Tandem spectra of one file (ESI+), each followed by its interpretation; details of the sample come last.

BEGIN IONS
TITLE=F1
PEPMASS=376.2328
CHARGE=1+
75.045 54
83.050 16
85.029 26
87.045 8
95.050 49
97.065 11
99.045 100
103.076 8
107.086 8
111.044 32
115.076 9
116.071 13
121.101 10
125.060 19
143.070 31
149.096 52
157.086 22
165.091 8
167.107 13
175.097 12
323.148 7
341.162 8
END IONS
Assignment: Ion formula probably C18H34NO7+. Estimated probability 0.82. Observed at 311 s.
Peaks:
- m/z 175.097 C8H15O4+
- m/z 167.107 C10H15O2+
- m/z 165.091 C10H13O2+
- m/z 157.086 C8H13O3+
- m/z 149.096 C10H13O+
- m/z 143.070 C7H11O3+
- m/z 125.060 C7H9O2+
- m/z 121.101 C9H13+
- m/z 116.071 C5H10NO2+
- m/z 115.076 C6H11O2+
- m/z 111.044 C6H7O2+
- m/z 107.086 C8H11+
- m/z 103.076 C5H11O2+
- m/z 99.045 C5H7O2+
- m/z 97.065 C6H9O+
- m/z 95.050 C6H7O+
- m/z 87.045 C4H7O2+
- m/z 85.029 C4H5O2+
- m/z 83.050 C5H7O+
- m/z 75.045 C3H7O2+

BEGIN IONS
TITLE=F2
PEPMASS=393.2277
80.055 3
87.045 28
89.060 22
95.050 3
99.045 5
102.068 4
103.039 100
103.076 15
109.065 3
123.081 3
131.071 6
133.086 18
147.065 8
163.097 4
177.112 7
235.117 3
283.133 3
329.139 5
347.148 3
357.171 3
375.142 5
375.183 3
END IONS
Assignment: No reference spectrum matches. Tentative formulas, best first: C22H33O6+ (score 0.37, explains 80%). Fragments with one fitting formula: 147.065 C6H11O4+, 133.086 C6H13O3+, 131.071 C6H11O3+, 103.076 C5H11O2+, 103.039 C4H7O3+, 99.045 C5H7O2+, 89.060 C4H9O2+, 87.045 C4H7O2+. Often a marker: 133.086 (polyethylene glycol unit), 89.060 (polyethylene glycol unit); isomers are possible. Observed at 311 s.

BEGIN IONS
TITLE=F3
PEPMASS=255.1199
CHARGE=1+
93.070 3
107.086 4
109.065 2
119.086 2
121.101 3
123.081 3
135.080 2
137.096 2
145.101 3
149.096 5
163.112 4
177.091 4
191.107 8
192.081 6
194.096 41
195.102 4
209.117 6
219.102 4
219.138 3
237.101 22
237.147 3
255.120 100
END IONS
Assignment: Ion formula C11H20NaO5+; adduct and structure open. This ion alone may not settle the call. Observed at 314 s.

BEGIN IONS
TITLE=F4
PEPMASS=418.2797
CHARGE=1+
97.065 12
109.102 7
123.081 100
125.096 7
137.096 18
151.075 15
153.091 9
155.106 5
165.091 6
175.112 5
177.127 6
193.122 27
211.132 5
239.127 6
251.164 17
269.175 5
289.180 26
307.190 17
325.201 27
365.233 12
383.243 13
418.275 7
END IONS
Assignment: Ion formula probably C21H40NO7+. Estimated probability 0.84. Observed at 315 s.
Peaks:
- m/z 383.243 C21H35O6+ (H2O + NH3 lost)
- m/z 365.233 C21H33O5+ (2 H2O + NH3 lost)
- m/z 325.201 C18H29O5+ (C3H11NO2 lost)
- m/z 307.190 C18H27O4+
- m/z 289.180 C18H25O3+
- m/z 269.175 C15H25O4+
- m/z 193.122 C12H17O2+
- m/z 177.127 C12H17O+
- m/z 175.112 C12H15O+
- m/z 165.091 C10H13O2+
- m/z 155.106 C9H15O2+
- m/z 153.091 C9H13O2+
- m/z 151.075 C9H11O2+
- m/z 137.096 C9H13O+
- m/z 125.096 C8H13O+
- m/z 123.081 C8H11O+
- m/z 109.102 C8H13+
- m/z 97.065 C6H9O+

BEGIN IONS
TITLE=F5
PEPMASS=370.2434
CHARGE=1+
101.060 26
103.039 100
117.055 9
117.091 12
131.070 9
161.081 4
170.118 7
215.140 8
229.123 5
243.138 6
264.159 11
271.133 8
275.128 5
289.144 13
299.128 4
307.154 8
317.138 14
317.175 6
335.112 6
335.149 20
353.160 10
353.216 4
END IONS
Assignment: Ion formula probably C16H36NO8+. The call may need more than this one scan. Estimated probability 0.57. Observed at 315 s.
Peaks:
- m/z 170.118 C9H16NO2+
- m/z 161.081 C7H13O4+
- m/z 131.070 C6H11O3+
- m/z 117.091 C6H13O2+
- m/z 117.055 C5H9O3+
- m/z 103.039 C4H7O3+
- m/z 101.060 C5H9O2+

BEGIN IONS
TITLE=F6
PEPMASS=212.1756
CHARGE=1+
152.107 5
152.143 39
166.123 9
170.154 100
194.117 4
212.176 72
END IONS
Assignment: C11H22N3O+; most likely C11H21N3O as [M+H]+. No structure assigned. Estimated probability 0.81. Observed at 317 s.
Peaks:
- m/z 212.176 C11H22N3O+ (precursor)
- m/z 170.154 C10H20NO+ (CH2N2 lost)
- m/z 166.123 C10H16NO+ (CH6N2 lost)
- m/z 152.143 C10H18N+ (CH4N2O lost)
- m/z 152.107 C9H14NO+ (C2H8N2 lost)

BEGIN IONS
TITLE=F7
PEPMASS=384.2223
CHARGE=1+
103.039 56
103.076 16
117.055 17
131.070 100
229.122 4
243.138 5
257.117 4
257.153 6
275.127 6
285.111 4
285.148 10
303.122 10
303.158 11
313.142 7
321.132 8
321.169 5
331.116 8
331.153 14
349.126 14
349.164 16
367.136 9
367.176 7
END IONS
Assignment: Ion formula probably C16H34NO9+. The call may need more than this one scan. Estimated probability 0.75. Observed at 317 s.
Peaks:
- m/z 131.070 C6H11O3+
- m/z 117.055 C5H9O3+
- m/z 103.076 C5H11O2+
- m/z 103.039 C4H7O3+
Candidates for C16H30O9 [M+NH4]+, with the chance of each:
- CCOC(=O)CCOCCOCCOCCOCCOCC(=O)OC (7%)
- COC(=O)COCCOCCOCCOCCOCCOCC(C)=O (in silico) (4%)
- none of these (89%)

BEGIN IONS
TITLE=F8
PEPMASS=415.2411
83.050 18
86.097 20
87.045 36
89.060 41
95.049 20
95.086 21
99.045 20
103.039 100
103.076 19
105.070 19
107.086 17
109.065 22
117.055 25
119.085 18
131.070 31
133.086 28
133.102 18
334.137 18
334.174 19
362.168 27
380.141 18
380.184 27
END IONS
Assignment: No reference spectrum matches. No formula scored well. Fragments with one fitting formula: 133.102 C10H13+, 133.086 C6H13O3+, 131.070 C6H11O3+, 119.085 C9H11+, 117.055 C5H9O3+, 109.065 C7H9O+, 107.086 C8H11+, 105.070 C8H9+, 103.076 C5H11O2+, 103.039 C4H7O3+, 99.045 C5H7O2+, 95.086 C7H11+, 95.049 C6H7O+, 89.060 C4H9O2+, 87.045 C4H7O2+, 86.097 C5H12N+, 83.050 C5H7O+. Often a marker: 133.086 (polyethylene glycol unit), 89.060 (polyethylene glycol unit), 86.097 (leucine or isoleucine immonium); isomers are possible. Observed at 319 s.

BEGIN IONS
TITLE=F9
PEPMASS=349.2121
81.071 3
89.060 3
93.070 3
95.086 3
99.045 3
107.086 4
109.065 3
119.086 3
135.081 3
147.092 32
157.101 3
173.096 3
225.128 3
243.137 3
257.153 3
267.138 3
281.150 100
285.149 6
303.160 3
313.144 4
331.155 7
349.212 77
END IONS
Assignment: Ion formula probably C19H29N2O4+. Estimated probability 0.58. Observed at 320 s.
Peaks:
- m/z 349.212 C19H29N2O4+ (precursor)
- m/z 285.149 C18H21O3+ (CH8N2O lost)
- m/z 281.150 C14H21N2O4+ (C5H8 lost)
- m/z 147.092 C9H11N2+

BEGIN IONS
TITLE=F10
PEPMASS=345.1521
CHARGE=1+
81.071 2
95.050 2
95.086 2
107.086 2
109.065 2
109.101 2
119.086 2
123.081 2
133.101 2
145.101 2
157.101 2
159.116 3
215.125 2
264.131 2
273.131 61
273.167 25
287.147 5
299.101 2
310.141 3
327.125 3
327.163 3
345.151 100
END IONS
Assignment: Ion formula probably C14H26NaO8+. Estimated probability 0.53. Observed at 323 s.
Peaks:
- m/z 345.151 C14H26NaO8+ (precursor)
- m/z 287.147 C12H24NaO6+ (C2H2O2 lost)
- m/z 273.167 C12H26NaO5+ (C2O3 lost)
- m/z 273.131 C11H22NaO6+ (C3H4O2 lost)
- m/z 159.116 C12H15+
- m/z 119.086 C9H11+

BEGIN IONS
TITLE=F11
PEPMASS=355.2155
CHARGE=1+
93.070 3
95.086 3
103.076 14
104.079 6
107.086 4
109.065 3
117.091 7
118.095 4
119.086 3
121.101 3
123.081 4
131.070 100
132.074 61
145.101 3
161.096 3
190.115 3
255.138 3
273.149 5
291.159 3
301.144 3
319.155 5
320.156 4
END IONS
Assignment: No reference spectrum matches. No formula scored well. Fragments with one fitting formula: 131.070 C6H11O3+, 117.091 C6H13O2+, 103.076 C5H11O2+. Observed at 331 s.

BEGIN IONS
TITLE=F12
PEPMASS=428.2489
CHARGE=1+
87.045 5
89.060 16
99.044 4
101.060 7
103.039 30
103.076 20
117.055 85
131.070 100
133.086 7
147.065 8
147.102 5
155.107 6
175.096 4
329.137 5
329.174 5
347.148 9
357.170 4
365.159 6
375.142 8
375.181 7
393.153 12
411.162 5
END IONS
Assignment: Ion formula probably C18H38NO10+. Estimated probability 0.64. Observed at 332 s.
Peaks:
- m/z 175.096 C8H15O4+
- m/z 155.107 C9H15O2+
- m/z 147.102 C7H15O3+
- m/z 147.065 C6H11O4+
- m/z 133.086 C6H13O3+
- m/z 131.070 C6H11O3+
- m/z 117.055 C5H9O3+
- m/z 103.076 C5H11O2+
- m/z 103.039 C4H7O3+
- m/z 101.060 C5H9O2+
- m/z 99.044 C5H7O2+
- m/z 89.060 C4H9O2+
- m/z 87.045 C4H7O2+

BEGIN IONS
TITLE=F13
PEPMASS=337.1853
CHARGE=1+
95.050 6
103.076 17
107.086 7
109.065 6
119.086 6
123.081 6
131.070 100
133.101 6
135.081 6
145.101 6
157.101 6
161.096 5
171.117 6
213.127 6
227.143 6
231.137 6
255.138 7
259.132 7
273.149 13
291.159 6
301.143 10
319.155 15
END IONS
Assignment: Ion formula probably C15H29O8+. Estimated probability 0.65. Observed at 333 s.
Peaks:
- m/z 171.117 C13H15+
- m/z 161.096 C11H13O+
- m/z 157.101 C12H13+
- m/z 145.101 C11H13+
- m/z 135.081 C9H11O+
- m/z 133.101 C10H13+
- m/z 131.070 C6H11O3+
- m/z 123.081 C8H11O+
- m/z 119.086 C9H11+
- m/z 109.065 C7H9O+
- m/z 107.086 C8H11+
- m/z 103.076 C5H11O2+
- m/z 95.050 C6H7O+

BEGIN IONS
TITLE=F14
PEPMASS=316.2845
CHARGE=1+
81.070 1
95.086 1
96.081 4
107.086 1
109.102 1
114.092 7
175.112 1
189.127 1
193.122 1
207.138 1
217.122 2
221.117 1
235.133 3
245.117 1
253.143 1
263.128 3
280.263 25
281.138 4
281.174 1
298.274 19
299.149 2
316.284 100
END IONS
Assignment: C18H38NO3+; most likely C18H37NO3 as [M+H]+. No structure assigned. Estimated probability 0.90. Observed at 341 s.
Peaks:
- m/z 316.284 C18H38NO3+ (precursor)
- m/z 298.274 C18H36NO2+ (H2O lost)
- m/z 280.263 C18H34NO+ (2 H2O lost)
- m/z 114.092 C6H12NO+
- m/z 96.081 C6H10N+
- m/z 95.086 C7H11+
- m/z 81.070 C6H9+

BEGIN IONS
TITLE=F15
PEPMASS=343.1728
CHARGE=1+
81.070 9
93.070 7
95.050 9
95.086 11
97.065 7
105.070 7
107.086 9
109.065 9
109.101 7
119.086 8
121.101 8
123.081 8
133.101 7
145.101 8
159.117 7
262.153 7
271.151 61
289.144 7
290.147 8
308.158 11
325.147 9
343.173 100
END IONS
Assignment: C15H28NaO7+; most likely C15H28O7 as [M+Na]+. No structure assigned. This ion alone may not settle the call. Estimated probability 0.86. Observed at 347 s.
Peaks:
- m/z 343.173 C15H28NaO7+ (precursor)
- m/z 271.151 C12H24NaO5+ (C3H4O2 lost)
- m/z 159.117 C12H15+
- m/z 145.101 C11H13+
- m/z 133.101 C10H13+
- m/z 123.081 C8H11O+
- m/z 121.101 C9H13+
- m/z 119.086 C9H11+
- m/z 109.101 C8H13+
- m/z 109.065 C7H9O+
- m/z 107.086 C8H11+
- m/z 105.070 C8H9+
- m/z 97.065 C6H9O+
- m/z 95.086 C7H11+
- m/z 95.050 C6H7O+
- m/z 93.070 C7H9+
- m/z 81.070 C6H9+

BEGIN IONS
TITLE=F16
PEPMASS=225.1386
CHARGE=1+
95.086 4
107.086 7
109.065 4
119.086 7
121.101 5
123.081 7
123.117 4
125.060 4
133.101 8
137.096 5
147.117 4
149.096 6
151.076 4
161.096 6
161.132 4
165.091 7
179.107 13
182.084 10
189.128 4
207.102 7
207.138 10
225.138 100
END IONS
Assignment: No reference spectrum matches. No formula scored well. Fragments with one fitting formula: 161.132 C12H17+, 147.117 C11H15+, 133.101 C10H13+, 119.086 C9H11+, 95.086 C7H11+. Observed at 351 s.

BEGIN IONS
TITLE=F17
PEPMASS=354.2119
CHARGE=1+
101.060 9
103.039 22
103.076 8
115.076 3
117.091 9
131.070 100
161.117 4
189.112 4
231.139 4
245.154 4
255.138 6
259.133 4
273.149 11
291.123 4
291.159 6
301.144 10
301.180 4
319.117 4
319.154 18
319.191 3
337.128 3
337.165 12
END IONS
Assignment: C15H32NO8+; most likely C15H28O8 as [M+NH4]+. No structure assigned. Estimated probability 0.77. Observed at 353 s.
Peaks:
- m/z 189.112 C9H17O4+
- m/z 131.070 C6H11O3+
- m/z 117.091 C6H13O2+
- m/z 103.076 C5H11O2+
- m/z 103.039 C4H7O3+
- m/z 101.060 C5H9O2+

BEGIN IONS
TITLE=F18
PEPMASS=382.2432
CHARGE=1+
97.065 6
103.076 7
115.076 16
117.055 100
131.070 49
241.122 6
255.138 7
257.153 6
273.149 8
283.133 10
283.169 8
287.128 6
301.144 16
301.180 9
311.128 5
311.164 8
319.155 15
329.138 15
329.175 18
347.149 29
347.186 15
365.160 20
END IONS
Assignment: Ion formula probably C17H36NO8+. Estimated probability 0.80. Observed at 360 s.
Peaks:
- m/z 131.070 C6H11O3+
- m/z 117.055 C5H9O3+
- m/z 115.076 C6H11O2+
- m/z 103.076 C5H11O2+
- m/z 97.065 C6H9O+

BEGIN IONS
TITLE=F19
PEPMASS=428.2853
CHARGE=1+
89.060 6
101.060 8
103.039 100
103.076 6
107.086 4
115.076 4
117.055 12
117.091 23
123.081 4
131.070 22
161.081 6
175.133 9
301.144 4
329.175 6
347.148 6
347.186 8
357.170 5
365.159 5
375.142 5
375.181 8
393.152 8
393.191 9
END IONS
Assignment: Ion formula probably C19H42NO9+. The call may need more than this one scan. Estimated probability 0.62. Observed at 362 s.
Peaks:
- m/z 175.133 C9H19O3+
- m/z 161.081 C7H13O4+
- m/z 131.070 C6H11O3+
- m/z 117.091 C6H13O2+
- m/z 117.055 C5H9O3+
- m/z 107.086 C8H11+
- m/z 103.076 C5H11O2+
- m/z 103.039 C4H7O3+
- m/z 101.060 C5H9O2+
- m/z 89.060 C4H9O2+

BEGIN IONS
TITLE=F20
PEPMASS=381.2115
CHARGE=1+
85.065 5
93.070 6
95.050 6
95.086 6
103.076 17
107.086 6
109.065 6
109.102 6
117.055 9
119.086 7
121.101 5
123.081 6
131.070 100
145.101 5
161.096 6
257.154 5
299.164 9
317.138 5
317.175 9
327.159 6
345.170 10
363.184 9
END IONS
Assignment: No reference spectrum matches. Tentative formulas, best first: C17H33O9+ (score 0.59, explains 68%). Top candidate: [M+H]+ of C17H32O9. Assuming C17H33O9+: fragments: 161.096 C11H13O+, 145.101 C11H13+, 131.070 C6H11O3+, 123.081 C8H11O+, 121.101 C9H13+, 119.086 C9H11+, 117.055 C5H9O3+, 109.102 C8H13+, 109.065 C7H9O+, 107.086 C8H11+, 103.076 C5H11O2+, 95.086 C7H11+, 95.050 C6H7O+, 93.070 C7H9+, 85.065 C5H9O+. Observed at 362 s.

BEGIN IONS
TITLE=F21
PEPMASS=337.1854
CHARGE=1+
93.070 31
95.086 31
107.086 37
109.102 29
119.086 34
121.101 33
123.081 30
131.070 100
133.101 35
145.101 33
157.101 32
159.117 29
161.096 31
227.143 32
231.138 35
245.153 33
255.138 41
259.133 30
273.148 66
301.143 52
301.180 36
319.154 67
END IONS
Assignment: Ion formula probably C15H29O8+. Estimated probability 0.65. Observed at 366 s.
Peaks:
- m/z 161.096 C11H13O+
- m/z 159.117 C12H15+
- m/z 157.101 C12H13+
- m/z 145.101 C11H13+
- m/z 133.101 C10H13+
- m/z 131.070 C6H11O3+
- m/z 123.081 C8H11O+
- m/z 121.101 C9H13+
- m/z 119.086 C9H11+
- m/z 109.102 C8H13+
- m/z 107.086 C8H11+
- m/z 95.086 C7H11+
- m/z 93.070 C7H9+

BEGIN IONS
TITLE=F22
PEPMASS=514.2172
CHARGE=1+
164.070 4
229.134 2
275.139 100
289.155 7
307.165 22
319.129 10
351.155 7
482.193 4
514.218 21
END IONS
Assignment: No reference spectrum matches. Tentative formulas, best first: C26H32N3O8+ (score 0.11, explains 96%). Observed at 366 s.

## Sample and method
Source given for the study: environmental samples
Acquired on: Q Exactive
Study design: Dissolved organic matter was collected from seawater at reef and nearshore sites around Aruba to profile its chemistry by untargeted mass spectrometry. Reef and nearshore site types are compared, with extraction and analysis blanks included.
Depth (m): 11
Setting: nearshore
Extract: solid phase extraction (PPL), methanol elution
Material: seawater dissolved organic matter
Method: C18 reverse phase, Q Exactive
Title: DOM samples from Aruba 2019
